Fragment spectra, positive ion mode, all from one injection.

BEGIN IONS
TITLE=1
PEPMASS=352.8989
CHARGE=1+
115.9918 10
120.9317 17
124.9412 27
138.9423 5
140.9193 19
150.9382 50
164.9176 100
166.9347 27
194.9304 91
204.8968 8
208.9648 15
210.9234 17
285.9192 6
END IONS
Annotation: Formula candidates: C6H7BrKN2O8+, score 0.62. The first would be C6H7BrN2O8 as [M+K]+. Assuming C6H7BrKN2O8+: assigned ions: 285.9192 C5H5BrNO8+, 210.9234 C4H4BrO5+, 204.8968 CH2BrO7+, 166.9347 C3H4BrO3+, 164.9176 C3H2BrO3+, 150.9382 C3H4BrO2+, 138.9423 C3KO4+. RT = 0.7 min

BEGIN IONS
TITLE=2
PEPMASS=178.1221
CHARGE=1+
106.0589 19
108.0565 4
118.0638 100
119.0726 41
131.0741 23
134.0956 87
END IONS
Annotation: Likely formula C11H15NO ([M+H]+, ion C11H16NO+). RT = 1.0 min.
Fragment ions: 118.0638 C8H8N+ (C3H8O lost) | 134.0956 C9H12N+ (C2H4O lost)

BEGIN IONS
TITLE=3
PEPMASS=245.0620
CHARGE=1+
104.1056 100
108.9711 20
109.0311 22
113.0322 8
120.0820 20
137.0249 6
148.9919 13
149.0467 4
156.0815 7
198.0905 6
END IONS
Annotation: Formula candidates: C9H14ClN4S+, score 0.35. RT = 1.0 min

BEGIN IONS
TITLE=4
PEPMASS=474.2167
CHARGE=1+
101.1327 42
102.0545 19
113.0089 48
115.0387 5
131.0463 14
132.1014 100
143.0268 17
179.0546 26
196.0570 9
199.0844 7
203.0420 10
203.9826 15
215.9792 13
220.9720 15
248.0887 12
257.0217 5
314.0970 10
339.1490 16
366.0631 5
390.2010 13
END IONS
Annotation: Small ions: 115.0387 C5H7O3+, 102.0545 C4H8NO2+, 101.1327 C7H17+. RT = 1.1 min

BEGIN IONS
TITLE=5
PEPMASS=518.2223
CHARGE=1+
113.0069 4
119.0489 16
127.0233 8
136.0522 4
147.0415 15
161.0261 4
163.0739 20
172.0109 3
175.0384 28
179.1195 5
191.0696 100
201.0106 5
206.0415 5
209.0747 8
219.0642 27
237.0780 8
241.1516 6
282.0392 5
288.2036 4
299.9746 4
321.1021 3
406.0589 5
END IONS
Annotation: Likely formula C23H36NO12 ([M]+, ion C23H36NO12+). RT = 1.1 min.
Fragment ions: 119.0489 C8H7O+ | 127.0233 C2H7O6+ | 163.0739 C10H11O2+ | 175.0384 C10H7O3+ | 191.0696 C11H11O3+ | 219.0642 C12H11O4+ | 282.0392 C15H8NO5+

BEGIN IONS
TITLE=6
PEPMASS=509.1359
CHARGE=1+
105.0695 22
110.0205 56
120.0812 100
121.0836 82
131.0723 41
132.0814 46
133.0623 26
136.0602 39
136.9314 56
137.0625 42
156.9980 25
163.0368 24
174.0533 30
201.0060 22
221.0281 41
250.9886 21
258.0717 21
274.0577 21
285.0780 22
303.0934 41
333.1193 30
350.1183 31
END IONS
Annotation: Small ions: 132.0814 C9H10N+, 120.0812 C8H10N+, 105.0695 C8H9+. RT = 1.2 min

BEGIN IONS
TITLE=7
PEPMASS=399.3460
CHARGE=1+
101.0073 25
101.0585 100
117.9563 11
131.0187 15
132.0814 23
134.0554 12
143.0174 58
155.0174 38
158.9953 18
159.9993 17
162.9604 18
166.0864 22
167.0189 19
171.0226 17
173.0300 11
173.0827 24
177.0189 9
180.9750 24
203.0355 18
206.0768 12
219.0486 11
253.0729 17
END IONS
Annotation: Tentative composition C24H47O4+. Some main peaks are unassigned, so the spectrum may be mixed. RT = 1.3 min

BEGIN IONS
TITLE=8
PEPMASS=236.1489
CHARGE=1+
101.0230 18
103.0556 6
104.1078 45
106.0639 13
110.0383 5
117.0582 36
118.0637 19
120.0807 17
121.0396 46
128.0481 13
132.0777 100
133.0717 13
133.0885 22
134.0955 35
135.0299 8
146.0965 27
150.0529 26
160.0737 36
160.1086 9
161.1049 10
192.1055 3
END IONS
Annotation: Mass differences fit C5H8O4 to 104.1078. Small ions: 146.0965 C10H12N+, 104.1078 C5H14NO+. RT = 1.3 min

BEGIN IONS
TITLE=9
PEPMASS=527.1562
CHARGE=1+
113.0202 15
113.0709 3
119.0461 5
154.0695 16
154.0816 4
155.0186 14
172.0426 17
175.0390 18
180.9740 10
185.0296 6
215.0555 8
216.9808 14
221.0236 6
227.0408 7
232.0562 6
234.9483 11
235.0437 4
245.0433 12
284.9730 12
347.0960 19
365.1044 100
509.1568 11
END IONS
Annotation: Tentatively Melezitose, OCC1OC(OC2C(O)C(CO)OC2(CO)OC2OC(CO)C(O)C(O)C2O)C(O)C(O)C1O or a related isomer (C18H32O16, [M+Na]+). Likely class: Organooxygen compounds. RT = 1.4 min.
Structure candidates for C18H32O16 [M+Na]+, most likely first: 48% Melezitose, OCC1OC(OC2C(O)C(CO)OC2(CO)OC2OC(CO)C(O)C(O)C2O)C(O)C(O)C1O | 3% OCC1OC(O)(COC2(COC3(CO)OC(CO)C(O)C3O)OC(CO)C(O)C2O)C(O)C1O | 49% something else
Fragment ions: 113.0202 C3H6NaO3+ | 119.0461 C6H8NaO+ | 155.0186 C3H7O7+ | 175.0390 C10H7O3+ | 185.0296 C4H9O8+ | 215.0555 C9H11O6+ | 216.9808 C3H5O11+ | 227.0408 C6H11O9+ | 284.9730 C6H5O13+ | 347.0960 C12H20NaO10+ (C6H12O6 lost) | 365.1044 C12H22NaO11+ (C6H10O5 lost)

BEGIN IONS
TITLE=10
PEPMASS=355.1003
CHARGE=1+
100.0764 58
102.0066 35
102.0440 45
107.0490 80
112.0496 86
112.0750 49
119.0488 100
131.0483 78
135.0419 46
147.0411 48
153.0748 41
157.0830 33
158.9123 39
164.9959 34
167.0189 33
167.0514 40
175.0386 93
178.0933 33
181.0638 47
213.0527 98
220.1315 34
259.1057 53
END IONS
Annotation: Mass differences fit C6H12O6 to 175.0386. Small ions: 100.0764 C5H10NO+. RT = 1.4 min

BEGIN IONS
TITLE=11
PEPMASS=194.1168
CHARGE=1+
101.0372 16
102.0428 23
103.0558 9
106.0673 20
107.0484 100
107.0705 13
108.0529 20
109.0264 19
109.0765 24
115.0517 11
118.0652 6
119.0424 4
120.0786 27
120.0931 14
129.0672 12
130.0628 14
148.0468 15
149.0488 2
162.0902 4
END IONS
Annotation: Ion formula C11H16NO2+; adduct and structure open. Some main peaks are unassigned, so the spectrum may be mixed. RT = 1.4 min

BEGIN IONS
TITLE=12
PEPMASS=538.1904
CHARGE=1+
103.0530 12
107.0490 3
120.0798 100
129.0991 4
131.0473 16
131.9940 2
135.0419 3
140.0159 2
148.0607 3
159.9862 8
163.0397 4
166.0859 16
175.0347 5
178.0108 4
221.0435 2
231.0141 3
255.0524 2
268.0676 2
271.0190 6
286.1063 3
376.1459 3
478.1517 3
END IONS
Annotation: Tentative composition C25H32NO12+. RT = 1.5 min.
Fragment ions: 103.0530 C8H7+ | 120.0798 C8H10N+ | 131.0473 C9H7O+ | 159.9862 C4H2NO6+ | 166.0859 C9H12NO2+

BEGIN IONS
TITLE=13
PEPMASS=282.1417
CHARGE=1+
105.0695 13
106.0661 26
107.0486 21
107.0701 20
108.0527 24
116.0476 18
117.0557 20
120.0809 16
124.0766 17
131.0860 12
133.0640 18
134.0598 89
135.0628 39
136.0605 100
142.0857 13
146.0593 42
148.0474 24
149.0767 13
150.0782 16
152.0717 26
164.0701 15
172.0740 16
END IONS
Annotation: Small ions: 124.0766 C7H10NO+, 107.0701 C4H11O3+. RT = 1.5 min

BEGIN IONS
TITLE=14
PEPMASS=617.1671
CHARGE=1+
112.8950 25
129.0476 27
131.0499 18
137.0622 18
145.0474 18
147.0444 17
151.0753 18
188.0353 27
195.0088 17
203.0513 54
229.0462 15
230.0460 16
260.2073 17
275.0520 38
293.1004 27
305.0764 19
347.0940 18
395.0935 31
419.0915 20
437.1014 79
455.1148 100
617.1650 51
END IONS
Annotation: Tentative composition C24H34NaO17+. RT = 1.5 min.
Fragment ions: 131.0499 C9H7O+ | 145.0474 C4H10NaO4+ | 147.0444 C9H7O2+ | 151.0753 C9H11O2+ | 195.0088 C3H8NaO8+ | 203.0513 C6H12NaO6+ | 229.0462 C11H10NaO4+ | 419.0915 C18H20NaO10+ (C6H14O7 lost) | 437.1014 C18H22NaO11+ (C6H12O6 lost) | 455.1148 C18H24NaO12+ (C6H10O5 lost) | 617.1650 precursor

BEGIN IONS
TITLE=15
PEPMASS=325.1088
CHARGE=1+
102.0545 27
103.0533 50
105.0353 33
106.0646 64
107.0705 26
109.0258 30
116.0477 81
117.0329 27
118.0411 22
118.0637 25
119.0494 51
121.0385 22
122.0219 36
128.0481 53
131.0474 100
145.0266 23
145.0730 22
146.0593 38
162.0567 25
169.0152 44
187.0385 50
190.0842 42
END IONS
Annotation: Small ions: 106.0646 C7H8N+, 102.0545 C4H8NO2+. RT = 1.6 min

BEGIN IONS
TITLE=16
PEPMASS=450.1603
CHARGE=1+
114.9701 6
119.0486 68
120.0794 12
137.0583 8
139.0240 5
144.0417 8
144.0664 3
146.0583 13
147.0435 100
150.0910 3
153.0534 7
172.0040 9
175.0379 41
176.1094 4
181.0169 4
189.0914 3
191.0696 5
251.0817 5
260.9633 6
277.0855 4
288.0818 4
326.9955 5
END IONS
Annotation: Tentatively Asperulosidic acid, CC(=O)OCC1=CC(O)C2C(C(=O)O)=COC(OC3OC(CO)C(O)C(O)C3O)C12 or a related isomer (C18H24O12, [M+NH4]+). Likely class: Prenol lipids. RT = 1.7 min.
Structure candidates for C18H24O12 [M+NH4]+, most likely first: 31% Asperulosidic acid, CC(=O)OCC1=CC(O)C2C(C(=O)O)=COC(OC3OC(CO)C(O)C(O)C3O)C12 | 69% something else
Fragment ions: 119.0486 C8H7O+ | 137.0583 C8H9O2+ | 139.0240 C3H7O6+ | 147.0435 C9H7O2+ | 153.0534 C8H9O3+ | 175.0379 C10H7O3+ | 191.0696 C11H11O3+

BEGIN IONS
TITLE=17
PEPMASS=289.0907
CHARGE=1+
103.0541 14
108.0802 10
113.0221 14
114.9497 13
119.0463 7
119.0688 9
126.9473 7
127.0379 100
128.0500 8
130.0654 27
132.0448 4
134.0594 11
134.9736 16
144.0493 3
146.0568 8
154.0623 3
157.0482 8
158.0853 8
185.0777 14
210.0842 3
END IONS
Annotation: Mass differences fit C6H10O5 to 127.0379. Small ions: 119.0688 C5H11O3+, 108.0802 C7H10N+, 103.0541 C8H7+. RT = 1.7 min

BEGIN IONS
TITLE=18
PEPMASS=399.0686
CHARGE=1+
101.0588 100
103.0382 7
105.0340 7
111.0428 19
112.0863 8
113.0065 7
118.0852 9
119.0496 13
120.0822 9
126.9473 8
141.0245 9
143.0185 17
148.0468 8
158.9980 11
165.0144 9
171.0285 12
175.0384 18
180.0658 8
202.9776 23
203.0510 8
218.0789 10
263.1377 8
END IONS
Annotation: Small ions: 118.0852 C5H12NO2+, 103.0382 C4H7O3+. RT = 1.7 min

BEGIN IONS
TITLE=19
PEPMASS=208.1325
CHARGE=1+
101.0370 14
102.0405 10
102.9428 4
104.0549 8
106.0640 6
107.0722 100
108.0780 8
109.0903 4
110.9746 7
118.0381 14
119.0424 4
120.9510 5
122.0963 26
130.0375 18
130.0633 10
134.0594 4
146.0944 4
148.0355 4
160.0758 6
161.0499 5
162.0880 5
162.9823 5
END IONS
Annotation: Tentative composition C12H18NO2+. RT = 1.8 min.
Fragment ions: 101.0370 C8H5+ (C4H13NO2 lost) | 106.0640 C7H8N+ (C5H10O2 lost) | 122.0963 C8H12N+ (C4H6O2 lost) | 130.0633 C9H8N+ (C3H10O2 lost) | 160.0758 C10H10NO+ (C2H8O lost)

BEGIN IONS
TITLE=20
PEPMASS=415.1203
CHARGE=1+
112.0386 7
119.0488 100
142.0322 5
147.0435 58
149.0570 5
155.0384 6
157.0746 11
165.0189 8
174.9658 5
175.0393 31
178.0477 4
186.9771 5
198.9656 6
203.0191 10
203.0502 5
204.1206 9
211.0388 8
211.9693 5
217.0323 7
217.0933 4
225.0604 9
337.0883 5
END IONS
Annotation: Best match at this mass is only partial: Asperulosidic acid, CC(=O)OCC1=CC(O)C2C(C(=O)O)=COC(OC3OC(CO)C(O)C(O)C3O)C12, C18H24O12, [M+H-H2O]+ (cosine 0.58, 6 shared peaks). Formula candidates: C14H27N2O8S2+, score 0.09. RT = 1.9 min

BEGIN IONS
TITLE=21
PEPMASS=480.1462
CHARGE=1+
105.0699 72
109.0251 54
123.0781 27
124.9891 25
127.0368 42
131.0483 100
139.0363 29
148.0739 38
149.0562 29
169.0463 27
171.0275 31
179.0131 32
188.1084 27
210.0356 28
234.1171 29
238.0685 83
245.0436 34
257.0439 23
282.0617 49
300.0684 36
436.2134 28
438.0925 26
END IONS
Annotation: Small ions: 105.0699 C8H9+. RT = 2.0 min

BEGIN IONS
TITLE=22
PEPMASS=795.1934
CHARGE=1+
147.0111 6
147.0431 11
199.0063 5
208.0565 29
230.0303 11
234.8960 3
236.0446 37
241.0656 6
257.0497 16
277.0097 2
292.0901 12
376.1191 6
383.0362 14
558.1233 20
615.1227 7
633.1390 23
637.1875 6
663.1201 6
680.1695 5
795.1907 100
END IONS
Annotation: Tentative composition C33H40NaO21+. A better scan would help confirm this. RT = 2.1 min.
Fragment ions: 147.0431 C9H7O2+ | 199.0063 C4H7O9+ | 257.0497 C7H13O10+ | 633.1390 C27H30NaO16+ (C6H10O5 lost) | 663.1201 C27H28NaO18+ (C6H12O3 lost) | 795.1907 precursor

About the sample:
Sample origin: Oldenlandia diffusa
Acquired on: 6545 Q-TOF LC/MS
Preparation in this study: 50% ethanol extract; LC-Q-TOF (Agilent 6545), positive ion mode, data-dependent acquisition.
Material: herbal medicine (traditional Chinese medicine) extract
Extract: 50% ethanol
Title: TCM BHSSC 50% EtOH extract Positive ion data
Tags: TCM, 50% EtOH extract
